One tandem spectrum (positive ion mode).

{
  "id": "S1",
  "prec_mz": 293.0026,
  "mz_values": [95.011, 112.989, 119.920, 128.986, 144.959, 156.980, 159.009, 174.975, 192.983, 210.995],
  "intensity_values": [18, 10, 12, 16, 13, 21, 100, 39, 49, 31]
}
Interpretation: Reads as metal adduct ion. Estimated probability 0.51. It comes off at 20 s.

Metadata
Species: Diceros bicornis
Acquired on: maXis
Study design: Serum metabolomes of three rhinoceros species (black, greater one-horned, southern white) were profiled by untargeted LC-MS/MS. Serum was analysed undigested and after in vitro digestion, with blanks, pools and standards as controls.
Preparation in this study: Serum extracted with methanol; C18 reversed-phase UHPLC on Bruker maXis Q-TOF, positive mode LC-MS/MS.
This injection: extract: methanol; material: serum; treatment: digested
Title: SD Zoo - Rhino serum - 2020
MassIVE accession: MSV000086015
